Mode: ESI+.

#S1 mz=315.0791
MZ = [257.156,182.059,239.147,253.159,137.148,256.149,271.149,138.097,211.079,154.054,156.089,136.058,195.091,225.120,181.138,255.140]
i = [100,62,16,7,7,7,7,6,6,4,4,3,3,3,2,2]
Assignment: Ion formula probably C10H16N2NaO8+. A better scan would help confirm this. Much of the strong signal is not assigned to this ion. RT 3.6 min.

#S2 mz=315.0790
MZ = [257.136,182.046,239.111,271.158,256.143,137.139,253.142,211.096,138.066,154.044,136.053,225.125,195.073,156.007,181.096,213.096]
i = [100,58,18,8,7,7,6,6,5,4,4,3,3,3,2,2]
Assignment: Ion formula probably C10H16N2NaO8+. Much of the strong signal is not assigned to this ion. RT 3.6 min.

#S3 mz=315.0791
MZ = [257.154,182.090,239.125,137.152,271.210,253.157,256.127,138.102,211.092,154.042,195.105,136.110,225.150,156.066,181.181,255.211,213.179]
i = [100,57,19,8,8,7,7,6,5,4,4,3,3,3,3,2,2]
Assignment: Ion formula probably C10H16N2NaO8+. A better scan would help confirm this. Much of the strong signal is not assigned to this ion. RT 3.6 min.

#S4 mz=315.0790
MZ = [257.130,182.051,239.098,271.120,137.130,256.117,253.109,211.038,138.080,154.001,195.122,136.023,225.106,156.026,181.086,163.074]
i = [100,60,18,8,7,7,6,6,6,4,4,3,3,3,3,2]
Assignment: Ion formula probably C10H16N2NaO8+. A better scan would help confirm this. Much of the strong signal is not assigned to this ion. RT 3.6 min.

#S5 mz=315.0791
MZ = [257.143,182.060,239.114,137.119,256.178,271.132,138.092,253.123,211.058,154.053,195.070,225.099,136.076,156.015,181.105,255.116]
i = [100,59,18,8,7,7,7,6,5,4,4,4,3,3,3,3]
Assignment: Ion formula probably C10H16N2NaO8+. A better scan would help confirm this. Much of the strong signal is not assigned to this ion. RT 3.6 min.

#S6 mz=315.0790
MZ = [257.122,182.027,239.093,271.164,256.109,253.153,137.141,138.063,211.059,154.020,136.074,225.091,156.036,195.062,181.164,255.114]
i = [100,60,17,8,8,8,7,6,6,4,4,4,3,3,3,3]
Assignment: Ion formula probably C10H16N2NaO8+. A better scan would help confirm this. Much of the strong signal is not assigned to this ion. RT 3.7 min.

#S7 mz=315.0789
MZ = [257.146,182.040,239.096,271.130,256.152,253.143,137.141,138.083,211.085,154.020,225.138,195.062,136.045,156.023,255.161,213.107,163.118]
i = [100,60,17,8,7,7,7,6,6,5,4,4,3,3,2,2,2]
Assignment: The ion is C10H16N2NaO8+. A better scan would help confirm this. Much of the strong signal is not assigned to this ion. RT 3.7 min.

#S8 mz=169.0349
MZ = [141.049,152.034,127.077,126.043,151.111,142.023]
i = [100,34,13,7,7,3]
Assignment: Ion formula probably C5H5N4O3+. A better scan would help confirm this. Much of the strong signal is not assigned to this ion. RT 3.7 min.

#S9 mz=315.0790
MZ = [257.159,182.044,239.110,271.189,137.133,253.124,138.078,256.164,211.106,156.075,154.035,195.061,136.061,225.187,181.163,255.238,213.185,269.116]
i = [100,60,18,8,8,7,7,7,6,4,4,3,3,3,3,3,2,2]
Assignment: The ion is C10H16N2NaO8+. A better scan would help confirm this. Much of the strong signal is not assigned to this ion. RT 3.7 min.

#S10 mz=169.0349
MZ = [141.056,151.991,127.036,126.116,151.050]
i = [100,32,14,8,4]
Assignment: The ion is C5H5N4O3+. A better scan would help confirm this. Much of the strong signal is not assigned to this ion. RT 3.7 min.

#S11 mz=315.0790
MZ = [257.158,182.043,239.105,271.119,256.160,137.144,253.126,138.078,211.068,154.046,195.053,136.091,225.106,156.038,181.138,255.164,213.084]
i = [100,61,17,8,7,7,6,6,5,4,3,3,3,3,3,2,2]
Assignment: The ion is C10H16N2NaO8+. A better scan would help confirm this. Much of the strong signal is not assigned to this ion. RT 3.7 min.

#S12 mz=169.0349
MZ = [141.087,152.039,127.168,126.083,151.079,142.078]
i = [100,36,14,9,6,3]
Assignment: Ion formula probably C5H5N4O3+. A better scan would help confirm this. Much of the strong signal is not assigned to this ion. RT 3.7 min.

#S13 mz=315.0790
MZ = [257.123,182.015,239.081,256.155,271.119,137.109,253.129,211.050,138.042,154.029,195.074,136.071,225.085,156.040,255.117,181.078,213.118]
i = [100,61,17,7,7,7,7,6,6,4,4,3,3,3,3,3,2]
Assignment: Ion formula probably C10H16N2NaO8+. A better scan would help confirm this. Much of the strong signal is not assigned to this ion. RT 3.7 min.

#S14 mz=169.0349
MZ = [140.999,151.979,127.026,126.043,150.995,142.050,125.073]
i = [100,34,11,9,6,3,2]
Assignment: Ion formula probably C5H5N4O3+. A better scan would help confirm this. Much of the strong signal is not assigned to this ion. RT 3.7 min.

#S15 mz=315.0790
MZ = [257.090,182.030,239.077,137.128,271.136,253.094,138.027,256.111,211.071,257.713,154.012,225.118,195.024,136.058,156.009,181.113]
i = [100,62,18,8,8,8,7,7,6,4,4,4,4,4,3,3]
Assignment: The ion is C10H16N2NaO8+. A better scan would help confirm this. Much of the strong signal is not assigned to this ion. RT 3.7 min.

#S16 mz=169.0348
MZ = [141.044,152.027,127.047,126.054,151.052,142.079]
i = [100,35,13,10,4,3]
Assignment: Ion formula probably C5H5N4O3+. A better scan would help confirm this. Much of the strong signal is not assigned to this ion. RT 3.7 min.

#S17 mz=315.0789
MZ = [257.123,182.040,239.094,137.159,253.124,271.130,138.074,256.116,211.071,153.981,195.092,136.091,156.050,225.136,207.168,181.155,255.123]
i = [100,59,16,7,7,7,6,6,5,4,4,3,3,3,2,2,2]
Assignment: The ion is C10H16N2NaO8+. A better scan would help confirm this. Much of the strong signal is not assigned to this ion. RT 3.7 min.

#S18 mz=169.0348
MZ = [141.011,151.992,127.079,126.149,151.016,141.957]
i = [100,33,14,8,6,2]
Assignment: The ion is C5H5N4O3+. A better scan would help confirm this. Much of the strong signal is not assigned to this ion. RT 3.8 min.

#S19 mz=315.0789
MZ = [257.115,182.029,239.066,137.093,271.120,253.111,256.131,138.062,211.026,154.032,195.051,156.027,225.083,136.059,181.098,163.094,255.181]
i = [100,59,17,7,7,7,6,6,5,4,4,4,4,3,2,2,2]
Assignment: Ion formula probably C10H16N2NaO8+. A better scan would help confirm this. Much of the strong signal is not assigned to this ion. RT 3.8 min.

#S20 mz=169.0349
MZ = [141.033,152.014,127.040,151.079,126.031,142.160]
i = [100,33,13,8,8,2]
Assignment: Ion formula probably C5H5N4O3+. A better scan would help confirm this. Much of the strong signal is not assigned to this ion. RT 3.8 min.

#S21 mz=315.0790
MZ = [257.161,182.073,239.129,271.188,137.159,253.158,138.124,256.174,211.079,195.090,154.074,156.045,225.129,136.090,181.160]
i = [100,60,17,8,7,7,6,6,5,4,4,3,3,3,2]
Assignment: The ion is C10H16N2NaO8+. A better scan would help confirm this. Much of the strong signal is not assigned to this ion. RT 3.8 min.

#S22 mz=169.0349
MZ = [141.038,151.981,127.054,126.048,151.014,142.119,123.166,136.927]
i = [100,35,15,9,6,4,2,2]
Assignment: Ion formula probably C5H5N4O3+. A better scan would help confirm this. RT 3.8 min.

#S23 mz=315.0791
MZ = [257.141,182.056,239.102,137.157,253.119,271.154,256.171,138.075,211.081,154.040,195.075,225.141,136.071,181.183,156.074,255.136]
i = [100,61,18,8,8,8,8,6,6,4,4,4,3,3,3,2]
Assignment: The ion is C10H16N2NaO8+. A better scan would help confirm this. Much of the strong signal is not assigned to this ion. RT 3.8 min.

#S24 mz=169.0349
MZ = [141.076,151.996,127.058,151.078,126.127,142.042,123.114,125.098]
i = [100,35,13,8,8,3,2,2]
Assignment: Ion formula probably C5H5N4O3+. A better scan would help confirm this. Much of the strong signal is not assigned to this ion. RT 3.8 min.

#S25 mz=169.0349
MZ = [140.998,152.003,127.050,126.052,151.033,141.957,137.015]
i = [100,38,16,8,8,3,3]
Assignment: Ion formula probably C5H5N4O3+. A better scan would help confirm this. Much of the strong signal is not assigned to this ion. RT 3.8 min.

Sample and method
Sample origin: Homo sapiens
Acquired on: LTQ Orbitrap Velos (Thermo Scientific)
Preparation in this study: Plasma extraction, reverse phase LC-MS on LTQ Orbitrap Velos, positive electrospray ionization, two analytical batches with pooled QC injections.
Sample: material: maternal plasma
Dataset: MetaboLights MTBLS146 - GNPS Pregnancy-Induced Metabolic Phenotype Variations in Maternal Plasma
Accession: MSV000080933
